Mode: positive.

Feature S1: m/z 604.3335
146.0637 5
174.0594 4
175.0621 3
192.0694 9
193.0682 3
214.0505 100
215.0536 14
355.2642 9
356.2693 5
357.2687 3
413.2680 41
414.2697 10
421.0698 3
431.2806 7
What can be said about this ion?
Ion formula probably C34H47NNaO7+. (p = 0.64). Retention time: 6.3 min.
Structure candidates for C34H47NO7 [M+Na]+, most likely first: CC(CCC(=O)O)C1CCC2C3C(O)CC4CC(OC(=O)CC5C(=O)Nc6ccccc65)CCC4(C)C3CC(O)C12C (in silico): 0.23; something else: 0.77

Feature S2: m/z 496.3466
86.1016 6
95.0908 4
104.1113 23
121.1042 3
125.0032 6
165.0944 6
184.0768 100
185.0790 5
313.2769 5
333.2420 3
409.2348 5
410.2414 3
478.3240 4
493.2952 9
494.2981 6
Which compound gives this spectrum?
Ion formula probably C24H51NO7P+. A better scan would help confirm this. (p = 0.88). Retention time: 6.7 min.
Assigned peaks: 184.0768 = C12H10NO+; 313.2769 = C19H37O3+; 409.2348 = C19H38O7P+ (loss of C5H13N)

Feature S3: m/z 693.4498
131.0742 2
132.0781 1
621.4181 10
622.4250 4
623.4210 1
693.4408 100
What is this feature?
Ion C33H66NaO13+, likely [M+Na]+ of C33H66O13; structure open. Another ion of the same compound would help confirm this. (p = 0.84). Retention time: 6.1 min.
Assigned peaks: 621.4181 = C30H62NaO11+ (loss of C3H4O2); 693.4408 = precursor

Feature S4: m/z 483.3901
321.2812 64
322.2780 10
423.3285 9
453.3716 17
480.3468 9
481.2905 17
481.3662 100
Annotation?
Formula candidates: C32H51O3+ (71% of fragment height). Retention time: 8.2 min.

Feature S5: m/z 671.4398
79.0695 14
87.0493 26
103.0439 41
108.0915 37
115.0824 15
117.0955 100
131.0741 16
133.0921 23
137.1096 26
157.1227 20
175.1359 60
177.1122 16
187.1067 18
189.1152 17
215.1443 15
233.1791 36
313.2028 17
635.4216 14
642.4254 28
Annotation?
Losses from the precursor: 2 H2O to 635.4216. By mass alone: 137.1096 C8H13N2+. Retention time: 7.7 min.

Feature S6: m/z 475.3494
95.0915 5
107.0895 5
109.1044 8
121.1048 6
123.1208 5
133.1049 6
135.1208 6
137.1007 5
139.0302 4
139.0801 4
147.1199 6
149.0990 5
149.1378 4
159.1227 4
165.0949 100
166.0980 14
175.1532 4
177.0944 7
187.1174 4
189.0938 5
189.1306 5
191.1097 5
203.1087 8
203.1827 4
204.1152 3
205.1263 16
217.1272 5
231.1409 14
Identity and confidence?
Formula candidates: C26H51O5S+ (66% of fragment height). Retention time: 7.0 min.

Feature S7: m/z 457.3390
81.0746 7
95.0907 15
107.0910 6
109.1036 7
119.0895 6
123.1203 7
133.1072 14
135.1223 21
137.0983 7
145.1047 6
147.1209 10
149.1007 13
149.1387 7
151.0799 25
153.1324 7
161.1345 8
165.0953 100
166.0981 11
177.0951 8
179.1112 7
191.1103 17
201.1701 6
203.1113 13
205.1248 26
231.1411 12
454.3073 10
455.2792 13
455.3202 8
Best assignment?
By mass alone: 161.1345 C12H17+, 137.0983 C9H13O+. Retention time: 7.0 min.

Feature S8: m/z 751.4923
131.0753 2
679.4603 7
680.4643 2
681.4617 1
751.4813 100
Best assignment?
Ion formula probably C36H72NaO14+. Another ion of the same compound would help confirm this. (p = 0.67). Retention time: 6.3 min.
Assigned peaks: 679.4603 = C33H68NaO12+ (loss of C3H4O2); 751.4813 = precursor

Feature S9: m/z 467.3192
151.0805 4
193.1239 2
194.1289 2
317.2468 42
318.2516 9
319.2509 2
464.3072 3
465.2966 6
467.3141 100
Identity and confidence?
Ion formula probably C28H44NaO4+. A better scan would help confirm this. (p = 0.61). Retention time: 7.3 min.
Assigned peaks: 193.1239 = C12H17O2+; 467.3141 = precursor

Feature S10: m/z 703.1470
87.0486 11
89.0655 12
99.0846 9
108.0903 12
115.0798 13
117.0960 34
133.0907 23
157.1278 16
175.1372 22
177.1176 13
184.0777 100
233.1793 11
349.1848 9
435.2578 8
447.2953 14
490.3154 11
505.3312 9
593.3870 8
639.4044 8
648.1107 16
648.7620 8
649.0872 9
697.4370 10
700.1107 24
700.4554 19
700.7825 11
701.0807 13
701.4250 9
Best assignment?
Likely siloxane background ion. A better scan would help confirm this. (p = 0.93). Retention time: 9.5 min.

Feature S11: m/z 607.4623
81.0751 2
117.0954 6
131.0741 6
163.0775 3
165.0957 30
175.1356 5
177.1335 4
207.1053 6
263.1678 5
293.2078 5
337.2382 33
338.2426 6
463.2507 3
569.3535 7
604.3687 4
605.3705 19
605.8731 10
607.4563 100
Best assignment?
Ion formula probably C34H64NaO7+. A better scan would help confirm this. Retention time: 7.5 min.

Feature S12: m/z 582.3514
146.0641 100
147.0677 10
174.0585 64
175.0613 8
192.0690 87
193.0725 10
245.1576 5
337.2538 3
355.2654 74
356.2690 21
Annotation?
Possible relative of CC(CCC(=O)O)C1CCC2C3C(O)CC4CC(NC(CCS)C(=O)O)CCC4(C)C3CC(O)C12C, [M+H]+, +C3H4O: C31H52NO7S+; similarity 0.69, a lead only. Retention time: 6.3 min.

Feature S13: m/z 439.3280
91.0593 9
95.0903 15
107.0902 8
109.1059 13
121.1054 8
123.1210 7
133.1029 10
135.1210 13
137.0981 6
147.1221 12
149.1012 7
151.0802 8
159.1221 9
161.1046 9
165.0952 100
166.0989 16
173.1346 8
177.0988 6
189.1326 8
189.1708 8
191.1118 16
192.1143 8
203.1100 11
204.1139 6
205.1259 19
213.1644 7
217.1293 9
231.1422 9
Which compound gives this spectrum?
By mass alone: 137.0981 C9H13O+, 133.1029 C10H13+. Retention time: 7.0 min.

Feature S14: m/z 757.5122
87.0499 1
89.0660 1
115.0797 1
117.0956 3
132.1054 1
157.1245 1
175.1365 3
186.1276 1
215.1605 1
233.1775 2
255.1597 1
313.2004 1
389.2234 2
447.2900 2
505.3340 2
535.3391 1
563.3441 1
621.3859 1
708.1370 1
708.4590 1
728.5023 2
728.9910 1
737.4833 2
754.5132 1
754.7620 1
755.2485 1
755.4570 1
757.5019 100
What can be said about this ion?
By mass alone: 157.1245 C9H17O2+. Retention time: 9.0 min.

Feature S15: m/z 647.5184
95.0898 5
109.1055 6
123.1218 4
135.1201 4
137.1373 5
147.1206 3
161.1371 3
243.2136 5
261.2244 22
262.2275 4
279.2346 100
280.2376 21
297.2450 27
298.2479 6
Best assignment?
Ion formula probably C36H71O9+. (p = 0.57). Retention time: 6.3 min.
Assigned peaks: 243.2136 = C18H27+; 261.2244 = C18H29O+; 279.2346 = C18H31O2+; 297.2450 = C18H33O3+

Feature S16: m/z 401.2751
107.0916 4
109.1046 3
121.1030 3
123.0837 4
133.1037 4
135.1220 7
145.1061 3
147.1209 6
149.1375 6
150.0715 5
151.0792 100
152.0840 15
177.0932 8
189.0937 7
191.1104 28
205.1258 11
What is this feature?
Formula candidates: C22H41O4S+ (74% of fragment height). Retention time: 7.2 min.

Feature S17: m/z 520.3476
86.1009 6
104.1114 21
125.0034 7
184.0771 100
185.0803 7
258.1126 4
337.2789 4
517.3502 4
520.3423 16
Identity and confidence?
Ion C26H51NO7P+, likely [M+H]+ of C26H50NO7P; structure open. (p = 0.98). Retention time: 6.5 min.
Assigned peaks: 184.0771 = C12H10NO+; 520.3423 = precursor

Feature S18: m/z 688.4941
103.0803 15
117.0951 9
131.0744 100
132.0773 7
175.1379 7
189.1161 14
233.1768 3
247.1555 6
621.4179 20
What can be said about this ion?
Composition C33H70NO13+; not identified further. A better scan would help confirm this. (p = 0.94). Retention time: 6.1 min.
Assigned peaks: 247.1555 = C12H23O5+

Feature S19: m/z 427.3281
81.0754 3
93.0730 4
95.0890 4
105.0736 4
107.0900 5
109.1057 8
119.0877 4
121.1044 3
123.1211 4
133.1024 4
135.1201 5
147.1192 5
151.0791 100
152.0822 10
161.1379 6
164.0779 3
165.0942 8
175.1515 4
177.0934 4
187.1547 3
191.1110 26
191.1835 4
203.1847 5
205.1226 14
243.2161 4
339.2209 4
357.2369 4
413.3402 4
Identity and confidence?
Formula candidates: C25H47O3S+ (68% of fragment height). Retention time: 7.3 min.

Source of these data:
Organism: Mus musculus
MS platform: impact
Material: feces
Treatment: uninfected control
Infection phase: post
Extract: 50% methanol
Time: day 3 post-infection
Method: LC-MS C18 positive ESI, maXis Impact
Health: healthy
Latitude and longitude as deposited: 32.84 N, 117.26 W
